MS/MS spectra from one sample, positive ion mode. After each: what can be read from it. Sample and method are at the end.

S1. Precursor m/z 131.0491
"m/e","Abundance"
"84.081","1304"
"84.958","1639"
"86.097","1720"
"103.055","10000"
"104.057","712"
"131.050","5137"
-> Losses from the precursor: CO to 103.055. Fragments with one fitting formula: 84.081 C5H10N+. RT 76 s.

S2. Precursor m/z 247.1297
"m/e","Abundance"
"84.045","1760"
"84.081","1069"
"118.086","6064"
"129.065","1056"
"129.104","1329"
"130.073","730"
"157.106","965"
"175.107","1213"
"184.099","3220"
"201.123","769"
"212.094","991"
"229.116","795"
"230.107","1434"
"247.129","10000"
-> Losses from the precursor: H2O + NH3 to 212.094, CH2O2 to 201.123, C5H7NO3 to 118.086. Tentative composition C10H19N2O5+. Class: Carboxylic acids and derivatives. Confidence 0.60. RT 77 s.
Structure candidates for C10H18N2O5 [M+H]+, most likely first: gamma-glutamylvaline, CC(C)C(NC(=O)CCC(N)C(=O)O)C(=O)O (30%) | 2-amino-5-[[(1S)-1-carboxybutyl]amino]-5-oxopentanoic acid, CCCC(NC(=O)CCC(N)C(=O)O)C(=O)O (6%) | something else (64%)

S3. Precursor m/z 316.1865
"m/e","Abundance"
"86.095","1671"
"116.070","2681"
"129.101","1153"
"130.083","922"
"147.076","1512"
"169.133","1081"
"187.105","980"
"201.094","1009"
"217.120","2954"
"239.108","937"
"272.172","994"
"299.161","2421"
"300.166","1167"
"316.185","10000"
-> Losses from the precursor: NH3 to 299.161. Tentative composition C14H26N3O5+. This scan alone may not settle the call. Confidence 0.68. RT 77 s.

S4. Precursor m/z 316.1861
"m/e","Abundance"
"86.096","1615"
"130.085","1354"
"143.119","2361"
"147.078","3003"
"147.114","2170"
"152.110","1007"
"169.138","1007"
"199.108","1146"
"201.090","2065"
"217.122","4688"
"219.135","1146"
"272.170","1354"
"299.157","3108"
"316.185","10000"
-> Losses from the precursor: NH3 to 299.157. Tentative composition C14H26N3O5+. This scan alone may not settle the call. Confidence 0.66. RT 78 s.

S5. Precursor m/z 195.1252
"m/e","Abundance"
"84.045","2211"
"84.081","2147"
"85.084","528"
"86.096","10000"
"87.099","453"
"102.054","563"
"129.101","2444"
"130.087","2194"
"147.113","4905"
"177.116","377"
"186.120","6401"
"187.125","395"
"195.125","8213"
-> Fragments with one fitting formula: 86.096 C5H12N+, 84.081 C5H10N+. Possible markers: 86.096 (leucine or isoleucine immonium), 84.081 (lysine or pipecolate immonium). RT 79 s.

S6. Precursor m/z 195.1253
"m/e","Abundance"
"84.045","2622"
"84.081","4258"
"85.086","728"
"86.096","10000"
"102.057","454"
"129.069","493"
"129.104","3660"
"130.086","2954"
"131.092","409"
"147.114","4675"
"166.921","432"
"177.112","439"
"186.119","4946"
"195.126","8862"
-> Fragments with one fitting formula: 86.096 C5H12N+, 84.081 C5H10N+, 84.045 C4H6NO+. Possible markers: 86.096 (leucine or isoleucine immonium), 84.081 (lysine or pipecolate immonium), 84.045 (glutamate or glutamine fragment). RT 80 s.

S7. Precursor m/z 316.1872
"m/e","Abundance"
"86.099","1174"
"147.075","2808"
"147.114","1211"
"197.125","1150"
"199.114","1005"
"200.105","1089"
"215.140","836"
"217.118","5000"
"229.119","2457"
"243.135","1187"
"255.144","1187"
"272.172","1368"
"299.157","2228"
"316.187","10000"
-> Tentative composition C14H26N3O5+. This scan alone may not settle the call. Confidence 0.58. RT 80 s.

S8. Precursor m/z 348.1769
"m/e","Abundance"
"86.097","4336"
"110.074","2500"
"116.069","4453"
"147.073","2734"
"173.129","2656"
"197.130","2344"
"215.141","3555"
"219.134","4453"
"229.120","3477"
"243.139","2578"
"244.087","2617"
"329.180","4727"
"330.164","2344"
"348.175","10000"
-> Losses from the precursor: H2O to 330.164, C5H7NO3 to 219.134. Tentative composition C14H26N3O7+. This scan alone may not settle the call. Confidence 0.75. RT 80 s.
Structure candidates for C14H25N3O7 [M+H]+, most likely first: CC(C)CC(NC(=O)CCC(N)C(=O)O)C(=O)NC(CO)C(=O)O (10%) | Asp-Leu-Thr, CC(C)CC(NC(=O)C(N)CC(=O)O)C(=O)NC(C(=O)O)C(C)O (6%) | Ile-Glu-Ser, CCC(C)C(N)C(=O)NC(CCC(=O)O)C(=O)NC(CO)C(=O)O (5%) | Asp-Ile-Thr, CCC(C)C(NC(=O)C(N)CC(=O)O)C(=O)NC(C(=O)O)C(C)O (3%) | Leu-Asp-Thr, CC(C)CC(N)C(=O)NC(CC(=O)O)C(=O)NC(C(=O)O)C(C)O (3%) | something else (73%)

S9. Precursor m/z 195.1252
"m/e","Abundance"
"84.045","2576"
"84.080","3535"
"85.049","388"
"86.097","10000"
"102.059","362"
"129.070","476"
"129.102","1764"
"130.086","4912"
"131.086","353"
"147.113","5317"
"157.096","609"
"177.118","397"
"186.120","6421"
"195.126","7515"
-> Fragments with one fitting formula: 86.097 C5H12N+, 84.080 C5H10N+, 84.045 C4H6NO+. Possible markers: 86.097 (leucine or isoleucine immonium), 84.080 (lysine or pipecolate immonium), 84.045 (glutamate or glutamine fragment). RT 81 s.

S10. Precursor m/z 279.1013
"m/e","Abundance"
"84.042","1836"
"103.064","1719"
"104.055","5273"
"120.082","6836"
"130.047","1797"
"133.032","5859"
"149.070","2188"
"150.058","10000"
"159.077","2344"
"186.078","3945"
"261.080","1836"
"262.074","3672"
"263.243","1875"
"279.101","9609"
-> Losses from the precursor: NH3 to 262.074, C5H7NO3 to 150.058. Assigned ions: 262.074 C10H16NO5S+, 150.058 C5H12NO2S+, 133.032 C5H9O2S+, 120.082 C8H10N+. Tentatively gamma-Glutamylmethionine, CSCCC(NC(=O)CCC(N)C(=O)O)C(=O)O or a related isomer (C10H18N2O5S, [M+H]+). Class: Carboxylic acids and derivatives. Confidence 0.65. RT 82 s.
Structure candidates for C10H18N2O5S [M+H]+, most likely first: gamma-Glutamylmethionine, CSCCC(NC(=O)CCC(N)C(=O)O)C(=O)O (43%) | something else (57%)

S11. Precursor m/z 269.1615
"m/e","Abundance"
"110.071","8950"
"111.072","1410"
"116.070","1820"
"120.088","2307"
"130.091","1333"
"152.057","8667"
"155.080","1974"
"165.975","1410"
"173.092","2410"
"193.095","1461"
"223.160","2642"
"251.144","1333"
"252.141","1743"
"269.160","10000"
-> Tentative composition C12H21N4O3+. Confidence 0.60. RT 82 s.

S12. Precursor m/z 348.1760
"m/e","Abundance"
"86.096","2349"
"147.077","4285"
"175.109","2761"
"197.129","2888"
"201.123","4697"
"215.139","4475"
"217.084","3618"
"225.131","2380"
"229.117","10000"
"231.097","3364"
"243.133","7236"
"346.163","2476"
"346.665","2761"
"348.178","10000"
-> Tentative composition C14H26N3O7+. This scan alone may not settle the call. Confidence 0.74. RT 83 s.
Structure candidates for C14H25N3O7 [M+H]+, most likely first: CC(C)CC(NC(=O)CCC(N)C(=O)O)C(=O)NC(CO)C(=O)O (9%) | Asp-Leu-Thr, CC(C)CC(NC(=O)C(N)CC(=O)O)C(=O)NC(C(=O)O)C(C)O (5%) | Ile-Glu-Ser, CCC(C)C(N)C(=O)NC(CCC(=O)O)C(=O)NC(CO)C(=O)O (4%) | Asp-Ile-Thr, CCC(C)C(NC(=O)C(N)CC(=O)O)C(=O)NC(C(=O)O)C(C)O (3%) | Leu-Asp-Thr, CC(C)CC(N)C(=O)NC(CC(=O)O)C(=O)NC(C(=O)O)C(C)O (3%) | something else (76%)

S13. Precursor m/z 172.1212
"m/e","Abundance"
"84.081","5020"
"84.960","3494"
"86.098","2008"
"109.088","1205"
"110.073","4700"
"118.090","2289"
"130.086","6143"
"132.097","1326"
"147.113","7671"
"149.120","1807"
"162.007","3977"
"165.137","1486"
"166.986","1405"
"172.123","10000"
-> Losses from the precursor: 3 H2O to 118.090. RT 84 s.

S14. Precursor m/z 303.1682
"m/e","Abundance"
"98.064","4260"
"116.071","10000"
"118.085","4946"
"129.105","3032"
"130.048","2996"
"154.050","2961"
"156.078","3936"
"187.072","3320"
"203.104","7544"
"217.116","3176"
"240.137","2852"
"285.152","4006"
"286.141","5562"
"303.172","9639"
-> Losses from the precursor: NH3 to 286.141. Fragments with one fitting formula: 118.085 C5H12NO2+, 116.071 C5H10NO2+. Ranked ion formulas (unconfirmed): C10H28N2O6P+ (score 0.33, explains 80%). RT 85 s.

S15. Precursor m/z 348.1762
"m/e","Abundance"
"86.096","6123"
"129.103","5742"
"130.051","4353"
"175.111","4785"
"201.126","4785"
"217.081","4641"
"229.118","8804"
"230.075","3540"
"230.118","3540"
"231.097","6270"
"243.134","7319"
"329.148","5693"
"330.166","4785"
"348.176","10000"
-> Losses from the precursor: H2O to 330.166. Ion C14H26N3O7+, likely [M+H]+ of C14H25N3O7; structure open. This scan alone may not settle the call. Confidence 0.85. RT 86 s.

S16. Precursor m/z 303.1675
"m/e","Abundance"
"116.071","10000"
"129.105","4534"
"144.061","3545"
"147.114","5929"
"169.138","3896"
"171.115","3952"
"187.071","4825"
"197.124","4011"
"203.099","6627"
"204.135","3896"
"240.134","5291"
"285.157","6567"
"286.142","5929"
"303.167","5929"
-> Losses from the precursor: NH3 to 286.142, H2O to 285.157. Fragments with one fitting formula: 116.071 C5H10NO2+. RT 86 s.

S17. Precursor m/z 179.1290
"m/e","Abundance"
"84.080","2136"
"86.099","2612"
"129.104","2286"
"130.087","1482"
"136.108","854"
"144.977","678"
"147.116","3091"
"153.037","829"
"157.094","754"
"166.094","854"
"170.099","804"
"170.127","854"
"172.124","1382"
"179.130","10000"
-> Tentative composition C9H15N4+. This spectrum alone may not be enough to confirm it. RT 87 s.

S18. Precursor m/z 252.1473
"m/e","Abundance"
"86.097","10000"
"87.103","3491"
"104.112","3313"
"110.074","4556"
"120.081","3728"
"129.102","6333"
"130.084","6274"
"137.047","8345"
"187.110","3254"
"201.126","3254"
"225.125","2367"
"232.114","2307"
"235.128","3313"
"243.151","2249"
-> Fragments with one fitting formula: 86.097 C5H12N+. Possible markers: 86.097 (leucine or isoleucine immonium). RT 87 s.

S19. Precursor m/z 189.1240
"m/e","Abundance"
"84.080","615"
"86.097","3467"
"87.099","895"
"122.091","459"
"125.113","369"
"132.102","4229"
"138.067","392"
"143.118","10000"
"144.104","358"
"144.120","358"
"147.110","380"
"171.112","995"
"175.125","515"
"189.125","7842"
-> Losses from the precursor: CH2O2 to 143.118. Peaks explained: 143.118 C7H15N2O+, 132.102 C6H14NO2+. Likely Gly-Leu, CC(C)CC(NC(=O)CN)C(=O)O or a close isomer (C8H16N2O3, [M+H]+). Class: Carboxylic acids and derivatives. Confidence 0.79. RT 88 s.
Structure candidates for C8H16N2O3 [M+H]+, most likely first: Gly-Leu, CC(C)CC(NC(=O)CN)C(=O)O (79%) | Gly-Ile, CCC(C)C(NC(=O)CN)C(=O)O (4%) | something else (17%)

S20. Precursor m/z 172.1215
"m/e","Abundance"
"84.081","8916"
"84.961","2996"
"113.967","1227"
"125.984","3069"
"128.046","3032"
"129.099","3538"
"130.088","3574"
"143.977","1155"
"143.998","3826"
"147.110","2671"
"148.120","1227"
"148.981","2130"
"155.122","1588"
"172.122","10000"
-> Fragments with one fitting formula: 130.088 C6H12NO2+. RT 88 s.

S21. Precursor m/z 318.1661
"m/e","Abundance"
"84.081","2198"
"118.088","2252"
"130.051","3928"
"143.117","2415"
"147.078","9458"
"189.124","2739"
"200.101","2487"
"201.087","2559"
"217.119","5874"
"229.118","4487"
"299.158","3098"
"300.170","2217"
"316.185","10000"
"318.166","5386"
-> Losses from the precursor: C5H7NO3 to 189.124. Ion C13H24N3O6+, likely [M+H]+ of C13H23N3O6; structure open. This scan alone may not settle the call. Confidence 0.88. RT 88 s.

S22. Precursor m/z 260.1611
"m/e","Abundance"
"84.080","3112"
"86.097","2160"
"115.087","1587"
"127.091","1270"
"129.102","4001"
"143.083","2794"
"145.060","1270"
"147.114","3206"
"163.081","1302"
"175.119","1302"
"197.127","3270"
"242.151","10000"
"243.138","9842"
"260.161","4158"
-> Losses from the precursor: H2O to 242.151. Ion C11H22N3O4+, likely [M+H]+ of C11H21N3O4; structure open. Class: Carboxylic acids and derivatives. Confidence 0.81. RT 88 s.
Structure candidates for C11H21N3O4 [M+H]+, most likely first: Hydroxyprolyl-Lysine, NCCCCC(NC(=O)C1CC(O)CN1)C(=O)O (15%) | 2-[[(2S)-2,5-diamino-5-oxopentanoyl]amino]hexanoic acid, CCCCC(NC(=O)C(N)CCC(N)=O)C(=O)O (4%) | something else (81%)

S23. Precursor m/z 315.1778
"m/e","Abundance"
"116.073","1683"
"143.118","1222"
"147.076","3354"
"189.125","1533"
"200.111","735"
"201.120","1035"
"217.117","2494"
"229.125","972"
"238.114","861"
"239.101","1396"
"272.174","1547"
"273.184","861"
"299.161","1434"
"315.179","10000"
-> Losses from the precursor: HNCO to 272.174. RT 88 s.

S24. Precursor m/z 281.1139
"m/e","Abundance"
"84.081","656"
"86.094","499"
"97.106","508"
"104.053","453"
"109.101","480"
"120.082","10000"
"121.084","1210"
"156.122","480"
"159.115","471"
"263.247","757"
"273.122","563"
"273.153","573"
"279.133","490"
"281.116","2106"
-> Peaks explained: 120.082 C8H10N+, 109.101 C8H13+, 84.081 C5H10N+. Tentative composition C13H17N2O5+. Class: Carboxylic acids and derivatives. Confidence 0.65. RT 89 s.
Structure candidates for C13H16N2O5 [M+H]+, most likely first: H-phe-asp-oh, NC(Cc1ccccc1)C(=O)NC(CC(=O)O)C(=O)O (44%) | Asp-Phe, NC(CC(=O)O)C(=O)NC(Cc1ccccc1)C(=O)O (4%) | something else (52%)

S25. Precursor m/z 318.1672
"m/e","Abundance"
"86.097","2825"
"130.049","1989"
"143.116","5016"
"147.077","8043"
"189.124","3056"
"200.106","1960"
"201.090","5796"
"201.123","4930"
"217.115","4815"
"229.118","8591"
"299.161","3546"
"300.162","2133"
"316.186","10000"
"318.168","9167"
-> Losses from the precursor: C5H7NO3 to 189.124. Ion C13H24N3O6+, likely [M+H]+ of C13H23N3O6; structure open. This scan alone may not settle the call. Confidence 0.91. RT 89 s.

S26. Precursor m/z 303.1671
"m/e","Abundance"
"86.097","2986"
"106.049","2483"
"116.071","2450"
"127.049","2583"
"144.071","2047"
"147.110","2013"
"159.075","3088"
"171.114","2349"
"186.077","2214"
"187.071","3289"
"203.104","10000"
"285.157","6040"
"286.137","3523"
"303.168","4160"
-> Losses from the precursor: H2O to 285.157. Fragments with one fitting formula: 116.071 C5H10NO2+, 106.049 C3H8NO3+, 86.097 C5H12N+. Possible markers: 86.097 (leucine or isoleucine immonium). Ranked ion formulas (unconfirmed): C12H23N4O5+ (score 0.69, explains 87%). If right, neutral C12H22N4O5, [M+H]+. RT 89 s.

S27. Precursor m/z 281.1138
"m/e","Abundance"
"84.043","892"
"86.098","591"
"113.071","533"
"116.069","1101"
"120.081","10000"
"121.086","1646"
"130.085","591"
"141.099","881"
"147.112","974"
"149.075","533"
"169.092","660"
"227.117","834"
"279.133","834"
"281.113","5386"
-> Main product ions: 130.085 C6H12NO2+, 120.081 C8H10N+, 116.069 C5H10NO2+, 113.071 C5H9N2O+, 86.098 C5H12N+, 84.043 C4H6NO+. Tentative composition C13H17N2O5+. Confidence 0.58. RT 90 s.
Structure candidates for C13H16N2O5 [M+H]+, most likely first: H-phe-asp-oh, NC(Cc1ccccc1)C(=O)NC(CC(=O)O)C(=O)O (38%) | something else (62%)

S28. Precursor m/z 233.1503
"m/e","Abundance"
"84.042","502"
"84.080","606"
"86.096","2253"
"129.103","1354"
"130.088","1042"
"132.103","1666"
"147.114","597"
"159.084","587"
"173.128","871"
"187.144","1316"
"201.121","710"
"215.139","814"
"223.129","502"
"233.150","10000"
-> Losses from the precursor: H2O to 215.139, CH2O2 to 187.144, C2H4O2 to 173.128. Main product ions: 187.144 C9H19N2O2+, 132.103 C6H14NO2+, 129.103 C6H13N2O+, 86.096 C5H12N+. Ion C10H21N2O4+, likely [M+H]+ of C10H20N2O4; structure open. Class: Carboxylic acids and derivatives. Confidence 0.83. RT 91 s.

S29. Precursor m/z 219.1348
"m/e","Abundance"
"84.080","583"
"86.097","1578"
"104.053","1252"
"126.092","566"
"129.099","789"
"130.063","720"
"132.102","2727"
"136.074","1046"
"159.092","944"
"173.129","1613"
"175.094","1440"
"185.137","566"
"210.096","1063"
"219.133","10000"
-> Losses from the precursor: CH2O2 to 173.129. Tentatively Serylleucine, CC(C)CC(NC(=O)C(N)CO)C(=O)O or a related isomer (C9H18N2O4, [M+H]+). RT 91 s.

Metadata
Organism or sample type: Mus musculus
Instrument: maXis
Preparation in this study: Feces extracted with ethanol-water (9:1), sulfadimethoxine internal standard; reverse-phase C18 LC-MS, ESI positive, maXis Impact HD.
Time: 11 months
Antibiotics: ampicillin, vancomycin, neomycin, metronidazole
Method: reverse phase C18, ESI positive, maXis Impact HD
Genotype: Cd8a knockout
Material: feces
Strain: C57Bl/6
Treatment: high-fat diet
Extract: ethanol-water (9:1)
Health: NASH, obesity, HCC,CD8KO, ABX
Study: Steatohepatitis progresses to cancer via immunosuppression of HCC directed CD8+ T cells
